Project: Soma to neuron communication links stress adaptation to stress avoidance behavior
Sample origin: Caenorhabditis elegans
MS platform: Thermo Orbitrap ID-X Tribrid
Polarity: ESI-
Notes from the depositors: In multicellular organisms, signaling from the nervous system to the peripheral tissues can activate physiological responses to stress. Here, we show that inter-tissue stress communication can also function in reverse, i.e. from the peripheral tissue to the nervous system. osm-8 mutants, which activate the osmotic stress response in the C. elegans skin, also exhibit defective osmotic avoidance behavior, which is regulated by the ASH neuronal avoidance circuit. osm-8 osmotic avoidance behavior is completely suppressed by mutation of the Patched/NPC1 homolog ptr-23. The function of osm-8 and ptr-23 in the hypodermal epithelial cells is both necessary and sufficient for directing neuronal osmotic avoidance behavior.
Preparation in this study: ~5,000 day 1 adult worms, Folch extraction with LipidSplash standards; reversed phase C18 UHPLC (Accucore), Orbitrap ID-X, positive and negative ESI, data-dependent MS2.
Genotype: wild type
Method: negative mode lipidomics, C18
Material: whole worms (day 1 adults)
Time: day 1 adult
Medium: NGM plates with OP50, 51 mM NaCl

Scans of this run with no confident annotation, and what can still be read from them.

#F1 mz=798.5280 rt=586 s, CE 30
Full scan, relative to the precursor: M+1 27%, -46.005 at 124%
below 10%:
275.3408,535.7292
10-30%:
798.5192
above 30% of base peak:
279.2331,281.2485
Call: Ion formula probably C43H77NO10P-. Class: Glycerophospholipids. Confidence 0.71.
Fragment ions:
  279.2331 = C18H31O2-
  281.2485 = C18H33O2-

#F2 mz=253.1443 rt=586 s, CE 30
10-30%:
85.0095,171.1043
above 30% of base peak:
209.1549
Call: Likely formula C14H22O4 ([M-H]-, ion C14H21O4-). Confidence 0.79. The spectrum may be mixed.
Fragment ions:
  209.1549 = C13H21O2- (CO2 lost)
Chance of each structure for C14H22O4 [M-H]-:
  C=C1C(=O)OC(CCCCCCCC)C1C(=O)O, p=0.26
  4-methyl-2-octyl-5-oxo-2H-furan-3-carboxylic acid, CCCCCCCCC1OC(=O)C(C)=C1C(=O)O, p=0.04
  not listed, p=0.70

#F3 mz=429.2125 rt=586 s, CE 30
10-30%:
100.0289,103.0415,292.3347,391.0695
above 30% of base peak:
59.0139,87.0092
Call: Ion formula probably C21H33O9-. Confidence 0.65. The spectrum may be mixed.
Fragment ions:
  59.0139 = C2H3O2-
  87.0092 = C3H3O3-

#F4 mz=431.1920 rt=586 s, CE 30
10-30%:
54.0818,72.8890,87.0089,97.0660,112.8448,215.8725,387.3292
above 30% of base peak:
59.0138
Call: Composition C20H31O10-; not identified further. A better scan would help confirm this. Confidence 0.93. The spectrum may be mixed.
Fragment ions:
  59.0138 = C2H3O2-
  87.0089 = C3H3O3-
  97.0660 = C6H9O-

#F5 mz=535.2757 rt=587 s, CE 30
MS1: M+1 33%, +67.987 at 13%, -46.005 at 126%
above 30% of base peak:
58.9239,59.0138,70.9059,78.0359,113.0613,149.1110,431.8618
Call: Ion formula probably C25H43O12-. Another ion of the same compound would help confirm this. Much of the strong signal is not assigned to this ion.

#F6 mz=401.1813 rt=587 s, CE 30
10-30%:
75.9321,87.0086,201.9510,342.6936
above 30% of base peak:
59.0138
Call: Ion formula probably C19H29O9-. Confidence 0.80. The spectrum may be mixed.
Fragment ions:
  59.0138 = C2H3O2-
  87.0086 = C3H3O3-

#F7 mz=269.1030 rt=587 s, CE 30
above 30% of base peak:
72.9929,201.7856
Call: Ion formula probably C13H17O6-. A better scan would help confirm this. Confidence 0.73. The spectrum may be mixed.
Fragment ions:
  72.9929 = C2HO3- (C11H16O3 lost)

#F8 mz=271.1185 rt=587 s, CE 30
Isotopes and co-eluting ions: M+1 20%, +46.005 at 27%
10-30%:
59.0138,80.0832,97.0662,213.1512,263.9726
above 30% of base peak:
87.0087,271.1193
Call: Composition C13H19O6-; not identified further. A better scan would help confirm this. Confidence 0.97.
Fragment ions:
  59.0138 = C2H3O2-
  87.0087 = C3H3O3- (C10H16O3 lost)
  97.0662 = C6H9O- (C7H10O5 lost)
  271.1193 = C13H19O6- (precursor)

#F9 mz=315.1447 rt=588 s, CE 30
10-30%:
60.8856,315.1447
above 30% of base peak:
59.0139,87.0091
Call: Ion formula probably C15H23O7-. Confidence 0.73. The spectrum may be mixed.
Fragment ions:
  59.0139 = C2H3O2-
  87.0091 = C3H3O3-
  315.1447 = C15H23O7- (precursor)

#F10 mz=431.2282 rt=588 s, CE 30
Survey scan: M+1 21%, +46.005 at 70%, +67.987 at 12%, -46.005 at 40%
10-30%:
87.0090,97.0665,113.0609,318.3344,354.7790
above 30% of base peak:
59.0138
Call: Ion formula probably C21H35O9-. Confidence 0.87.
Fragment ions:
  59.0138 = C2H3O2-
  87.0090 = C3H3O3-
  97.0665 = C6H9O-
  113.0609 = C6H9O2-

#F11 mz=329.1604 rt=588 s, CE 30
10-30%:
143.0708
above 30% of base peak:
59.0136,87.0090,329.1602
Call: Ion formula probably C16H25O7-. A better scan would help confirm this. Confidence 0.89. The spectrum may be mixed.
Fragment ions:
  59.0136 = C2H3O2-
  87.0090 = C3H3O3-
  143.0708 = C7H11O3- (C9H14O4 lost)
  329.1602 = C16H25O7- (precursor)

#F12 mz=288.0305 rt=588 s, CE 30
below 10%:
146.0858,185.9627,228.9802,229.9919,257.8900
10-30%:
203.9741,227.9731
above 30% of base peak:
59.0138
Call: Tentative formulas, best first: C11H12Cl2N3O2- 0.13. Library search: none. The spectrum may be mixed.

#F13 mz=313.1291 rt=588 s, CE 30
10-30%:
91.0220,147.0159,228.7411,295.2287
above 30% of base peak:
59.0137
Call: Ion formula probably C15H21O7-. A better scan would help confirm this. Confidence 0.72. The spectrum may be mixed.
Fragment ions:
  59.0137 = C2H3O2-

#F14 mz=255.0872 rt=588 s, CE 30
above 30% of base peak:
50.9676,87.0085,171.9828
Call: Ion formula probably C12H15O6-. The spectrum may be mixed.

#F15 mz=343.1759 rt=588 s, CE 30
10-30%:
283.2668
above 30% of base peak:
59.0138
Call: Composition C17H27O7-; not identified further. A better scan would help confirm this. Confidence 0.95. The spectrum may be mixed.
Fragment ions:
  59.0138 = C2H3O2-

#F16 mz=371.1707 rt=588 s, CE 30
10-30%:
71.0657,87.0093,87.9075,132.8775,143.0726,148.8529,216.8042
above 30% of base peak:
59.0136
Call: Ion formula probably C18H27O8-. The spectrum may be mixed.
